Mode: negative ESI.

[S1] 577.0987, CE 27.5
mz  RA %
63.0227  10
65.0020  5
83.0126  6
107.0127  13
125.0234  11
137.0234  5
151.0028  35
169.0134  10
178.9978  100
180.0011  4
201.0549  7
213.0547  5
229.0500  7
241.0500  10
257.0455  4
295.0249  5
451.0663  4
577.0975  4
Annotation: Formula candidates: C23H22N4O12P- 0.11.

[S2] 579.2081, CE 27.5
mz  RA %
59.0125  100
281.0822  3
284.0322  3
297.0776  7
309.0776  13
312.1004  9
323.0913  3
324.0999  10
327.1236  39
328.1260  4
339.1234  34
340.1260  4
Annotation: Ion formula C28H35O13-; adduct and structure open.

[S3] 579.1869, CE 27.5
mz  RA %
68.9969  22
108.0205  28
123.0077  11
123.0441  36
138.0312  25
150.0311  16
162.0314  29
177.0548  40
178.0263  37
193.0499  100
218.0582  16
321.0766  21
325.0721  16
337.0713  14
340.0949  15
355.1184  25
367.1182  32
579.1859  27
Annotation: Low-mass fragments fit 150.0311 C6H4N3O2-, 138.0312 C5H4N3O2-, 108.0205 C4H2N3O-.

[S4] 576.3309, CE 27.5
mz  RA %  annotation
59.0125  20
78.9578  8
242.0799  3
277.2172  100  C18H29O2-
278.2209  8
502.2943  24  C25H45NO7P- loss of C3H6O2
503.2958  4
Annotation: Ion C28H51NO9P-, likely [M+CH3COO]- of C26H48NO7P; structure open. Class: Glycerophospholipids.

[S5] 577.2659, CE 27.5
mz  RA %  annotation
59.0125  6
78.9579  7
80.9639  3
81.0333  6
125.0235  6
125.0599  6  C7H9O2-
165.0913  37  C10H13O2-
209.0814  100  C11H13O4-
210.0848  5
233.0816  23  C13H13O4-
251.0921  9  C13H15O5-
277.2173  13  C18H29O2-
278.2207  10
502.2944  4
503.2977  8
577.2667  11  C30H41O11- precursor
Annotation: Ion C30H41O11-, likely [M-H]- of C30H42O11; structure open.

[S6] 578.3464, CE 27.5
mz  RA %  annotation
59.0125  15
78.9577  6
80.9639  5
279.2328  100  C18H31O2-
280.2366  9
504.3096  19  C25H47NO7P- loss of C3H6O2
505.3121  3
Annotation: A weak lead: LPC 18:2, C26H50NO7P, [M+CH3COO]-.

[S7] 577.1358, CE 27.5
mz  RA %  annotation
59.0126  13
71.0125  6
78.9578  4
85.0283  6
101.0234  4
113.0232  4
125.0234  7
163.0393  5  C9H7O3-
217.0506  5  C12H9O4-
245.0449  5  C13H9O5-
287.0571  10  C15H11O6-
289.0714  11  C15H13O6-
487.0994  6
491.1344  7  C27H23O9- loss of C3H2O3
531.1307  9  C29H23O10- loss of CH2O2
559.1251  25  C30H23O11- loss of H2O
560.1266  5
577.1356  100  C30H25O12- precursor
Annotation: Tentative composition C30H25O12-.

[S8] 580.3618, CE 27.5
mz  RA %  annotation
59.0125  23
78.9577  20
168.0426  3
224.0690  8  C7H15NO5P-
281.2485  100  C18H33O2-
282.2522  9
506.3250  57  C25H49NO7P- loss of C3H6O2
507.3291  7
Annotation: A weak lead: LPC 18:1, C26H52NO7P, [M+CH3COO]-.

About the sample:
Organism listed for the study: Indigofera bungeana
Instrument: Q Exactive
Project: Reference metabolome of Indigofera bungeana, several tissues, redundant spectra removed
